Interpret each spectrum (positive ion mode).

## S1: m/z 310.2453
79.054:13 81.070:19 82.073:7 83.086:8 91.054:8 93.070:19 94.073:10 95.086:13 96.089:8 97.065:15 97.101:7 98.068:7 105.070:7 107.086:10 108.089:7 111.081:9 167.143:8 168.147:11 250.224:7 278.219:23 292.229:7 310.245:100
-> Ion formula C19H33O3+; adduct and structure open. What was isolated is the M+1 isotope of that ion. RT 10.6 min.

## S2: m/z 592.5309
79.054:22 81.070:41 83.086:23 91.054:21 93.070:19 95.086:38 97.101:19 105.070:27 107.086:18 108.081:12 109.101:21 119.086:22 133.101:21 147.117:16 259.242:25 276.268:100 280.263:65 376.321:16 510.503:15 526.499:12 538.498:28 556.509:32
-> Tentative composition C37H70NO4+. RT 13.8 min.
Peak formulas, by exact mass: m/z 556.509 C37H66NO2+ (loss of 2 H2O); m/z 538.498 C37H64NO+ (loss of 3 H2O); m/z 526.499 C36H64NO+ (loss of CH6O3); m/z 510.503 C36H64N+ (loss of CH6O4); m/z 376.321 C24H42NO2+; m/z 280.263 C18H34NO+; m/z 276.268 C19H34N+; m/z 259.242 C19H31+; m/z 147.117 C11H15+; m/z 133.101 C10H13+; m/z 119.086 C9H11+; m/z 109.101 C8H13+; m/z 108.081 C7H10N+; m/z 107.086 C8H11+; m/z 105.070 C8H9+; m/z 97.101 C7H13+; m/z 95.086 C7H11+; m/z 93.070 C7H9+; m/z 91.054 C7H7+; m/z 83.086 C6H11+; m/z 81.070 C6H9+; m/z 79.054 C6H7+

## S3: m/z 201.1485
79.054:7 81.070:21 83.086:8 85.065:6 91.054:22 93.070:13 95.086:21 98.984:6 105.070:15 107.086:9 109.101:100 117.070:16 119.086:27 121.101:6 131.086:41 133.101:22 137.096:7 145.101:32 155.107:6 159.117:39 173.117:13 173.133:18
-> Likely formula C11H20O3 ([M+H]+, ion C11H21O3+). Class: Fatty Acyls. This scan alone may not settle the call. RT 11.5 min.
Possible structures for C11H20O3 [M+H]+ (probability): Ethyl 9-oxononanoate, CCOC(=O)CCCCCCCC=O, p=0.24; something else, p=0.76
Peak formulas, by exact mass: m/z 173.117 C9H17O3+ (loss of C2H4); m/z 155.107 C9H15O2+ (loss of C2H6O); m/z 137.096 C9H13O+ (loss of C2H8O2); m/z 133.101 C10H13+ (loss of CH8O3); m/z 131.086 C10H11+ (loss of CH10O3); m/z 121.101 C9H13+ (loss of C2H8O3); m/z 119.086 C9H11+ (loss of C2H10O3); m/z 117.070 C9H9+ (loss of C2H12O3); m/z 109.101 C8H13+ (loss of C3H8O3); m/z 107.086 C8H11+ (loss of C3H10O3); m/z 105.070 C8H9+ (loss of C3H12O3); m/z 95.086 C7H11+; m/z 93.070 C7H9+; m/z 91.054 C7H7+; m/z 85.065 C5H9O+; m/z 83.086 C6H11+; m/z 81.070 C6H9+; m/z 79.054 C6H7+

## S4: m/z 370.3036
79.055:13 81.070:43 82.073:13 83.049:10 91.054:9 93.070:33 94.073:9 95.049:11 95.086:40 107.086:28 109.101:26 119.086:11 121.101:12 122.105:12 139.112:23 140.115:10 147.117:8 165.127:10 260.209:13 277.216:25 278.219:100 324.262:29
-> Tentative composition C22H41O4+. What was isolated is the M+1 isotope of that ion. RT 14.2 min.

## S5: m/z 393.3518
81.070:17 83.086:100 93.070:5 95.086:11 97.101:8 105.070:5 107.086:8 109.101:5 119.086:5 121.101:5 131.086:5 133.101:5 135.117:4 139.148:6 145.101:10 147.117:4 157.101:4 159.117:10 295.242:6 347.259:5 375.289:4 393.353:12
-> Tentative composition C29H45+. RT 13.9 min.
Possible structures (probability): 7alpha-Hydroxystigmasterol, CCC(C=CC(C)C1CCC2C3C(O)C=C4CC(O)CCC4(C)C3CCC12C)C(C)C as [M+H-2H2O]+, p=0.08; CCC(C=CC(C)C1CCC2C3C=CC4=CC=CCC4(C)C3CCC12C)C(C)C as [M+H]+, p=0.05; CCC(C=CC(C)C1CCC2C3CC=C4CC(O)CC(O)C4(C)C3CCC12C)C(C)C as [M+H-2H2O]+, p=0.05; something else, p=0.82
Peak formulas, by exact mass: m/z 393.353 C29H45+ precursor; m/z 295.242 C22H31+ (loss of C7H14); m/z 159.117 C12H15+; m/z 157.101 C12H13+; m/z 147.117 C11H15+; m/z 145.101 C11H13+; m/z 139.148 C10H19+; m/z 135.117 C10H15+; m/z 133.101 C10H13+; m/z 131.086 C10H11+; m/z 121.101 C9H13+; m/z 119.086 C9H11+; m/z 109.101 C8H13+; m/z 107.086 C8H11+; m/z 105.070 C8H9+; m/z 97.101 C7H13+; m/z 95.086 C7H11+; m/z 93.070 C7H9+; m/z 83.086 C6H11+; m/z 81.070 C6H9+

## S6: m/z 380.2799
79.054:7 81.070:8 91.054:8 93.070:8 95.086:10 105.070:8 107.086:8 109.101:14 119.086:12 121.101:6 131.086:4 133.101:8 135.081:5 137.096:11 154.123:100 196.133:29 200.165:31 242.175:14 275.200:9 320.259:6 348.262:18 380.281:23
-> Tentative composition C22H38NO4+. RT 12.5 min.
Peak formulas, by exact mass: m/z 380.281 C22H38NO4+ precursor; m/z 320.259 C20H34NO2+ (loss of C2H4O2); m/z 275.200 C18H27O2+; m/z 242.175 C13H24NO3+; m/z 200.165 C11H22NO2+; m/z 196.133 C11H18NO2+; m/z 154.123 C9H16NO+; m/z 137.096 C9H13O+; m/z 135.081 C9H11O+; m/z 133.101 C10H13+; m/z 131.086 C10H11+; m/z 121.101 C9H13+; m/z 119.086 C9H11+; m/z 109.101 C8H13+; m/z 107.086 C8H11+; m/z 105.070 C8H9+; m/z 95.086 C7H11+; m/z 93.070 C7H9+; m/z 91.054 C7H7+; m/z 81.070 C6H9+; m/z 79.054 C6H7+

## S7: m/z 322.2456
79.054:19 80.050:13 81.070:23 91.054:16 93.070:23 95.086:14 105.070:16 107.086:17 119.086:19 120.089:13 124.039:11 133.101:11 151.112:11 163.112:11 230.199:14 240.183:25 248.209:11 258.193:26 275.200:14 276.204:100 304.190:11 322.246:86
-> Ion formula C20H33O3+; adduct and structure open. What was isolated is the M+1 isotope of that ion. RT 10.7 min.

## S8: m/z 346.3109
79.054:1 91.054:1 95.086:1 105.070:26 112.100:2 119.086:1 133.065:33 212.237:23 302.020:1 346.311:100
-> Likely formula C23H40NO ([M]+, ion C23H40NO+). RT 10.0 min.
Possible structures for C23H40NO [M]+ (probability): CCCCCCCCCCCC[N+](C)(C)Cc1ccc(C(C)=O)cc1 (in silico), p=0.18; something else, p=0.82
Peak formulas, by exact mass: m/z 346.311 C23H40NO+ precursor; m/z 212.237 C14H30N+; m/z 133.065 C9H9O+; m/z 105.070 C8H9+

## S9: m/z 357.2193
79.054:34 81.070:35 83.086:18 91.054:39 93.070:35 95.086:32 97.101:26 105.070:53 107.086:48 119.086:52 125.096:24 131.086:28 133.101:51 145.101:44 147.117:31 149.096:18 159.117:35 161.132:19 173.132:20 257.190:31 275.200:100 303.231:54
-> Fragments with one fitting formula: 173.132 C13H17+, 161.132 C12H17+, 159.117 C12H15+, 149.096 C10H13O+, 147.117 C11H15+, 145.101 C11H13+, 133.101 C10H13+, 131.086 C10H11+, 119.086 C9H11+, 107.086 C8H11+, 105.070 C8H9+, 97.101 C7H13+, 95.086 C7H11+, 93.070 C7H9+, 91.054 C7H7+, 83.086 C6H11+, 81.070 C6H9+, 79.054 C6H7+. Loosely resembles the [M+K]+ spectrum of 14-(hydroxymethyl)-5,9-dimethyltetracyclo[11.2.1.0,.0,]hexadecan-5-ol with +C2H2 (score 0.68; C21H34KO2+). RT 12.1 min.

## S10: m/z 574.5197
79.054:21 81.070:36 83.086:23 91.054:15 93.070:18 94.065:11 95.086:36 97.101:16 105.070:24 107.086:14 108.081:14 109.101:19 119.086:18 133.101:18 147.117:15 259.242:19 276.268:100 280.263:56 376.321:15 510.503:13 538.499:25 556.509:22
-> Probably Cer 37:4;O2, C37H67NO3, as [M+H]+. RT 13.7 min.
Peak formulas, by exact mass: m/z 556.509 C37H66NO2+ (loss of H2O); m/z 538.499 C37H64NO+ (loss of 2 H2O); m/z 510.503 C36H64N+ (loss of CH2O2 + H2O); m/z 376.321 C24H42NO2+; m/z 280.263 C18H34NO+; m/z 276.268 C19H34N+; m/z 259.242 C19H31+; m/z 147.117 C11H15+; m/z 133.101 C10H13+; m/z 119.086 C9H11+; m/z 109.101 C8H13+; m/z 108.081 C7H10N+; m/z 107.086 C8H11+; m/z 105.070 C8H9+; m/z 97.101 C7H13+; m/z 95.086 C7H11+; m/z 94.065 C6H8N+; m/z 93.070 C7H9+; m/z 91.054 C7H7+; m/z 83.086 C6H11+; m/z 81.070 C6H9+; m/z 79.054 C6H7+

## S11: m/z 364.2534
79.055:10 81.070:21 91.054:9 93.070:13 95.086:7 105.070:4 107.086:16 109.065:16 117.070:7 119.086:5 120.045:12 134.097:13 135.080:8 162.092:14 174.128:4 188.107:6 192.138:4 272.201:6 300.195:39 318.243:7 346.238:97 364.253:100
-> Fragments with one fitting formula: 134.097 C9H12N+, 117.070 C9H9+, 107.086 C8H11+, 95.086 C7H11+, 93.070 C7H9+, 91.054 C7H7+, 81.070 C6H9+, 79.055 C6H7+. RT 12.7 min.

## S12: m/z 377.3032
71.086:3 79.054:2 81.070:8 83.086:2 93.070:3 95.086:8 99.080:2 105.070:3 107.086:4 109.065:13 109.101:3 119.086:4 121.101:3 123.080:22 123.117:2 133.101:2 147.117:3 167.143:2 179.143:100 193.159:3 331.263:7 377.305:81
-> Likely formula C24H40O3 ([M+H]+, ion C24H41O3+). Class: Fatty Acyls. RT 14.2 min.
Possible structures for C24H40O3 [M+H]+ (probability): CCCCCc1oc(C=CCCCCCCCCC(=O)OCC)c(C)c1C (in silico), p=0.16; something else, p=0.84
Peak formulas, by exact mass: m/z 377.305 C24H41O3+ precursor; m/z 331.263 C22H35O2+ (loss of C2H6O); m/z 179.143 C12H19O+; m/z 123.080 C8H11O+; m/z 109.065 C7H9O+; m/z 107.086 C8H11+; m/z 95.086 C7H11+; m/z 81.070 C6H9+

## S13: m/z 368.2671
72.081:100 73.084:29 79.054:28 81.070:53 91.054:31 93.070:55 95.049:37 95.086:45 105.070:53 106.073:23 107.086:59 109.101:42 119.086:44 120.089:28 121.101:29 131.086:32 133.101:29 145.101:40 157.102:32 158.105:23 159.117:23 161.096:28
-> Tentative composition C25H35O2+. What was isolated is the M+1 isotope of that ion. RT 13.5 min.

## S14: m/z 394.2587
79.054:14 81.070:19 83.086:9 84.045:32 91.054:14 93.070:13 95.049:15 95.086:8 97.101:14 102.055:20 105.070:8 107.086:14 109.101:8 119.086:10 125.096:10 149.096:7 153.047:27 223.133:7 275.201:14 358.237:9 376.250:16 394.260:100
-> Likely formula C22H35NO5 ([M+H]+, ion C22H36NO5+). RT 11.4 min.
Peak formulas, by exact mass: m/z 394.260 C22H36NO5+ precursor; m/z 376.250 C22H34NO4+ (loss of H2O); m/z 358.237 C22H32NO3+ (loss of 2 H2O); m/z 275.201 C18H27O2+; m/z 223.133 C13H19O3+; m/z 149.096 C10H13O+; m/z 125.096 C8H13O+; m/z 119.086 C9H11+; m/z 109.101 C8H13+; m/z 107.086 C8H11+; m/z 105.070 C8H9+; m/z 102.055 C4H8NO2+; m/z 97.101 C7H13+; m/z 95.086 C7H11+; m/z 95.049 C6H7O+; m/z 93.070 C7H9+; m/z 91.054 C7H7+; m/z 84.045 C4H6NO+; m/z 83.086 C6H11+; m/z 81.070 C6H9+; m/z 79.054 C6H7+

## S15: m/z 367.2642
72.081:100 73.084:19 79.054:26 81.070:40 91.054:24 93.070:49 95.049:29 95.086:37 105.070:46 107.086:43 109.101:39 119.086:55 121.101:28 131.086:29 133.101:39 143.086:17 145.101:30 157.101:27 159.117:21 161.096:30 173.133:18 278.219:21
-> Ion formula C25H35O2+; adduct and structure open. RT 13.5 min.
Possible structures (probability): CC(C=O)=CC=CC=C(C)C=CC=C(C)C=CC1C(C)=CC(O)CC1(C)C as [M+H]+, p=0.19; CC(C=O)=CC=CC=C(C)C=CC=C(C)C=CC1(O)C(C)(C)CCCC1(C)O as [M+H-H2O]+, p=0.08; something else, p=0.73
Peak formulas, by exact mass: m/z 173.133 C13H17+; m/z 161.096 C11H13O+; m/z 159.117 C12H15+; m/z 157.101 C12H13+; m/z 145.101 C11H13+; m/z 143.086 C11H11+; m/z 133.101 C10H13+; m/z 131.086 C10H11+; m/z 121.101 C9H13+; m/z 119.086 C9H11+; m/z 109.101 C8H13+; m/z 107.086 C8H11+; m/z 105.070 C8H9+; m/z 95.086 C7H11+; m/z 95.049 C6H7O+; m/z 93.070 C7H9+; m/z 91.054 C7H7+; m/z 81.070 C6H9+; m/z 79.054 C6H7+

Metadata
Organism: Solanum lycopersicum
Mass spectrometer: Q Exactive
Preparation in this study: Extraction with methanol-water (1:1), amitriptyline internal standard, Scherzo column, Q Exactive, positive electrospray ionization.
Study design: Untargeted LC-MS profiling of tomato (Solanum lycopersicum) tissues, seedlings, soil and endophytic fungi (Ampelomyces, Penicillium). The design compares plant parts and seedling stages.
Sample: time: 48h; material: Seedling; extract: methanol-water (1:1); method: Scherzo column, positive ESI, Q Exactive
Data set: Tomato Endophyte Positive Mode
MassIVE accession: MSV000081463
